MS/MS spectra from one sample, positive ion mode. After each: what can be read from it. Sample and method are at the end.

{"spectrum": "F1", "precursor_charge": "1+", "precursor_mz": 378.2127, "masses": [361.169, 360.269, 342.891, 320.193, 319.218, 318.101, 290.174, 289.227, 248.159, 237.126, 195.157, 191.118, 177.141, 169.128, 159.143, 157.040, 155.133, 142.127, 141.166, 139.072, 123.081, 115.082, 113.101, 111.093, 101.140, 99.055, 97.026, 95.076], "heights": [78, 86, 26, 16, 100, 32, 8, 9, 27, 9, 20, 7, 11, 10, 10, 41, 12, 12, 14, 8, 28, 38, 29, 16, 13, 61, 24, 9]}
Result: Tentative composition C17H32NO8+. A better scan would help confirm this. Retention time: 8.6 min.

{"spectrum": "F2", "precursor_mz": 334.1865, "masses": [331.336, 321.867, 316.186, 295.762, 279.900, 222.032, 215.128, 169.086, 142.102, 139.076, 131.070, 128.921, 127.076, 123.080, 115.075, 113.059, 111.080, 109.065, 101.060, 99.044, 97.065, 92.046], "heights": [27, 22, 33, 22, 18, 21, 92, 75, 24, 32, 42, 21, 27, 29, 90, 92, 41, 55, 64, 100, 91, 20], "annotation": ["", "", "", "", "", "", "C11H19O4+", "C9H13O3+", "", "C8H11O2+", "C6H11O3+", "", "C7H11O2+", "C8H11O+", "C6H11O2+", "C6H9O2+", "C7H11O+", "C7H9O+", "C5H9O2+", "C5H7O2+", "C6H9O+", ""]}
Result: Tentative composition C15H28NO7+. This spectrum alone may not be enough to confirm it. Confidence 0.74. Retention time: 8.6 min.

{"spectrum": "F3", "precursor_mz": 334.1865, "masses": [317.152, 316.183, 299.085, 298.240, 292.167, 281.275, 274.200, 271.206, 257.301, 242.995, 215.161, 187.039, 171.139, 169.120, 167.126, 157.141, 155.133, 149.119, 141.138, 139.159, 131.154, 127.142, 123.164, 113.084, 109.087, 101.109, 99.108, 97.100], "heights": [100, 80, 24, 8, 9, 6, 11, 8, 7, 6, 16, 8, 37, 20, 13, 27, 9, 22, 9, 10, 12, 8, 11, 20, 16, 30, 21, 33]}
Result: Fragments with one fitting formula: 171.139 C10H19O2+, 141.138 C8H17N2+, 131.154 C7H19N2+. No confident formula. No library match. Retention time: 8.6 min.

{"spectrum": "F4", "precursor_mz": 263.2694, "masses": [245.227, 245.190, 245.154, 245.117, 217.159, 217.122, 203.106, 149.133, 146.154, 137.133, 137.096, 135.117, 132.138, 123.117, 123.080, 121.101, 109.101, 104.992, 95.085], "heights": [10, 3, 8, 3, 4, 3, 3, 2, 3, 2, 3, 3, 100, 3, 3, 3, 4, 14, 3], "annotation": ["", "", "", "", "", "", "", "", "", "", "", "", "C7H18NO+", "", "", "", "C8H13+", "", ""]}
Result: Tentative composition C14H35N2O2+. Confidence 0.74. Retention time: 8.7 min.

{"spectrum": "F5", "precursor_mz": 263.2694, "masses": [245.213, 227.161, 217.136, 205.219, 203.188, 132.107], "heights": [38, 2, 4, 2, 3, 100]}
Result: Tentative composition C14H35N2O2+. A better scan would help confirm this. Much of the strong signal is not assigned to this ion. Retention time: 8.7 min.

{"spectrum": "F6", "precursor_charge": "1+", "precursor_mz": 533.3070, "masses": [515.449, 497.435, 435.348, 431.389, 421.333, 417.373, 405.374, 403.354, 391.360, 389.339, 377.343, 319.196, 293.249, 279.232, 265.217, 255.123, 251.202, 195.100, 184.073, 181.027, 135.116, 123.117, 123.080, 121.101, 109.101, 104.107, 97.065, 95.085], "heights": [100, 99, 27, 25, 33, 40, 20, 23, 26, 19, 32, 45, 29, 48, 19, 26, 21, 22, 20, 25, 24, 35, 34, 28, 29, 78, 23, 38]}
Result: Tentative composition C28H46NaO8+. A better scan would help confirm this. Retention time: 8.7 min.

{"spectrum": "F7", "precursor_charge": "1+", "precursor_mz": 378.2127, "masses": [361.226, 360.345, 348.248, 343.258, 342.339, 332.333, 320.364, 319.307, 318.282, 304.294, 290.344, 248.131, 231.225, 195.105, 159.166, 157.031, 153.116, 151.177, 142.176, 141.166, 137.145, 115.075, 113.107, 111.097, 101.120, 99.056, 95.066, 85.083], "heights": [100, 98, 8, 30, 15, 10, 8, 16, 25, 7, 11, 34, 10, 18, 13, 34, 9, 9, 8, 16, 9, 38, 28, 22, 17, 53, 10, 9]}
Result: Tentative composition C17H32NO8+. A better scan would help confirm this. Retention time: 8.7 min.

{"spectrum": "F8", "precursor_charge": "1+", "precursor_mz": 334.1861, "masses": [325.025, 316.229, 306.014, 246.083, 241.885, 241.271, 230.741, 215.128, 203.768, 169.086, 157.086, 135.172, 131.071, 123.080, 115.075, 113.850, 113.059, 111.081, 109.065, 102.980, 101.059, 99.044, 97.065, 95.085], "heights": [12, 16, 14, 13, 14, 20, 15, 100, 15, 45, 17, 14, 34, 24, 41, 15, 36, 17, 19, 15, 39, 76, 60, 19], "annotation": ["", "", "", "", "", "", "", "C11H19O4+", "", "C9H13O3+", "C8H13O3+", "", "C6H11O3+", "C8H11O+", "C6H11O2+", "", "C6H9O2+", "C7H11O+", "C7H9O+", "", "C5H9O2+", "C5H7O2+", "C6H9O+", "C7H11+"]}
Result: Tentative composition C15H28NO7+. This spectrum alone may not be enough to confirm it. Confidence 0.80. Retention time: 8.7 min.

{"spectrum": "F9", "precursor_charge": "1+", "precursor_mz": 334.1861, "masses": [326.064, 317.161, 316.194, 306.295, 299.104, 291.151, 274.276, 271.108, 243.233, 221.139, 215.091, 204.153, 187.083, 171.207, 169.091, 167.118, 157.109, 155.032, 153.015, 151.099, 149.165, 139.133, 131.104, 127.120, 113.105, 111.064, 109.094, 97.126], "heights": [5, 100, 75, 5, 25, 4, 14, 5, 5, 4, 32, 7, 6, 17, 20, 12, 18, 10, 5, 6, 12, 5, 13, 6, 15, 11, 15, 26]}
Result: Neutral losses: NH3 to 317.161. Fragments with one fitting formula: 167.118 C9H15N2O+. No confident formula. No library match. Retention time: 8.7 min.

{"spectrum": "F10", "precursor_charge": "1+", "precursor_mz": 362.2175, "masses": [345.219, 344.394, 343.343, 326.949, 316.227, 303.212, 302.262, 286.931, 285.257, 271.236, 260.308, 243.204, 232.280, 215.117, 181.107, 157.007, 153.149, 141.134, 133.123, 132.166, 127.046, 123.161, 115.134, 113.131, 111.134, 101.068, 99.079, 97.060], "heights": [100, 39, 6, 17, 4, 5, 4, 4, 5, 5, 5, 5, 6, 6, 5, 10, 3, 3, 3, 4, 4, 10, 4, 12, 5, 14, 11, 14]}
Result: The ion is C17H32NO7+. A better scan would help confirm this. Retention time: 8.8 min.

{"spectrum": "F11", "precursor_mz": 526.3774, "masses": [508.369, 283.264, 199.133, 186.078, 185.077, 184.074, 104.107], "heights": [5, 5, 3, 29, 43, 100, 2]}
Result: The ion is C26H55NO7P+. Likely class: Glycerophospholipids. The selected precursor is its M+2 isotope peak. Confidence 0.92. Retention time: 8.8 min.

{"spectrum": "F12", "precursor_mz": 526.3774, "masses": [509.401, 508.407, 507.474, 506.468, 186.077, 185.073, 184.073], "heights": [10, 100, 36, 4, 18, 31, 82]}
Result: Tentative composition C26H55NO7P+. The selected precursor is its M+2 isotope peak. Retention time: 8.8 min.

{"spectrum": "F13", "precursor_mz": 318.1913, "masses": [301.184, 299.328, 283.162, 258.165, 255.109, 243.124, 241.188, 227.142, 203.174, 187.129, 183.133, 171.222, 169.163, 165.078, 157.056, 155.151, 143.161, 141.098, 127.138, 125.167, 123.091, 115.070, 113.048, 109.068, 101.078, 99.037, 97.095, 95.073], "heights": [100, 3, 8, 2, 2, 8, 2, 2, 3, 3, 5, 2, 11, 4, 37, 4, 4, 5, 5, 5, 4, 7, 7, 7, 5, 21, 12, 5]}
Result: The ion is C15H28NO6+. A better scan would help confirm this. Much of the strong signal is not assigned to this ion. Retention time: 8.8 min.

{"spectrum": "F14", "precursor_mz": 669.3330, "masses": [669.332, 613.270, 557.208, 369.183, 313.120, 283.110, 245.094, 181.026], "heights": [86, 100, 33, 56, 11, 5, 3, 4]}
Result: Neutral losses: C4H8 to 613.270. Formula candidates: C41H50O6P+ (score 0.09, explains 100%). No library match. Retention time: 8.8 min.

{"spectrum": "F15", "precursor_mz": 263.2695, "masses": [245.227, 245.190, 245.154, 245.118, 227.143, 217.159, 217.122, 205.122, 205.086, 203.107, 175.148, 161.133, 137.096, 135.117, 133.101, 132.138, 123.117, 123.081, 121.101, 109.101, 104.992, 95.085], "heights": [10, 3, 8, 4, 3, 3, 3, 3, 2, 4, 2, 2, 4, 3, 2, 100, 4, 3, 3, 4, 13, 4], "annotation": ["", "", "", "", "", "", "", "", "", "", "", "", "", "", "", "C7H18NO+", "", "", "", "", "", ""]}
Result: Tentative composition C14H35N2O2+. Confidence 0.74. Retention time: 8.9 min.

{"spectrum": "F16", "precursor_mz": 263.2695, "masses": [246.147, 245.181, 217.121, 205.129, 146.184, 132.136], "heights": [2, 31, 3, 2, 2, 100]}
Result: Tentative composition C14H35N2O2+. A better scan would help confirm this. Much of the strong signal is not assigned to this ion. Retention time: 8.9 min.

{"spectrum": "F17", "precursor_charge": "1+", "precursor_mz": 448.2543, "masses": [430.376, 430.317, 429.377, 394.269, 355.032, 318.192, 181.026, 169.086, 163.016, 157.086, 151.146, 141.091, 137.133, 131.070, 127.076, 125.060, 125.000, 123.081, 115.075, 113.060, 111.080, 109.102, 109.065, 101.060, 99.080, 99.044, 97.065, 95.085], "heights": [19, 12, 17, 10, 10, 19, 10, 100, 32, 13, 13, 15, 12, 26, 19, 16, 18, 24, 68, 58, 16, 14, 32, 30, 10, 74, 99, 25], "annotation": ["", "", "", "", "", "C15H28NO6+", "", "C9H13O3+", "", "C8H13O3+", "", "C8H13O2+", "C10H17+", "C6H11O3+", "C7H11O2+", "C7H9O2+", "", "C8H11O+", "C6H11O2+", "C6H9O2+", "C7H11O+", "C8H13+", "C7H9O+", "C5H9O2+", "C6H11O+", "C5H7O2+", "C6H9O+", "C7H11+"]}
Result: Tentative composition C21H38NO9+. Confidence 0.59. Retention time: 8.9 min.

{"spectrum": "F18", "precursor_charge": "1+", "precursor_mz": 334.1863, "masses": [316.189, 278.271, 251.762, 241.271, 215.128, 210.901, 171.101, 169.085, 157.086, 149.060, 142.117, 136.830, 131.071, 127.075, 125.060, 121.102, 115.075, 113.060, 111.081, 109.065, 103.985, 101.060, 99.044, 97.065], "heights": [20, 12, 12, 31, 100, 13, 16, 31, 14, 16, 12, 12, 44, 19, 15, 16, 55, 50, 18, 15, 13, 34, 59, 69], "annotation": ["", "", "", "", "C11H19O4+", "", "C9H15O3+", "C9H13O3+", "C8H13O3+", "C9H9O2+", "", "", "C6H11O3+", "C7H11O2+", "C7H9O2+", "", "C6H11O2+", "C6H9O2+", "C7H11O+", "C7H9O+", "", "C5H9O2+", "C5H7O2+", "C6H9O+"]}
Result: Tentative composition C15H28NO7+. This spectrum alone may not be enough to confirm it. Confidence 0.80. Retention time: 8.9 min.

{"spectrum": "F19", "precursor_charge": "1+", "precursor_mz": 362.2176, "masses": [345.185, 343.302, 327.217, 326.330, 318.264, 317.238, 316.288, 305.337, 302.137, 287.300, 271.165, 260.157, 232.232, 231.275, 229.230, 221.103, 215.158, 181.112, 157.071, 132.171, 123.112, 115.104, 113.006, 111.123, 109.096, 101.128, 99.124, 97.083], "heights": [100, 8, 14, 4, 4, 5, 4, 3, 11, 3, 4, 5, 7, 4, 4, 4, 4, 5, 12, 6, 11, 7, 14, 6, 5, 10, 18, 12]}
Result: The ion is C17H32NO7+. A better scan would help confirm this. Retention time: 9.0 min.

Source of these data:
Organism: Homo sapiens
Acquired on: LTQ Velos ETD
Study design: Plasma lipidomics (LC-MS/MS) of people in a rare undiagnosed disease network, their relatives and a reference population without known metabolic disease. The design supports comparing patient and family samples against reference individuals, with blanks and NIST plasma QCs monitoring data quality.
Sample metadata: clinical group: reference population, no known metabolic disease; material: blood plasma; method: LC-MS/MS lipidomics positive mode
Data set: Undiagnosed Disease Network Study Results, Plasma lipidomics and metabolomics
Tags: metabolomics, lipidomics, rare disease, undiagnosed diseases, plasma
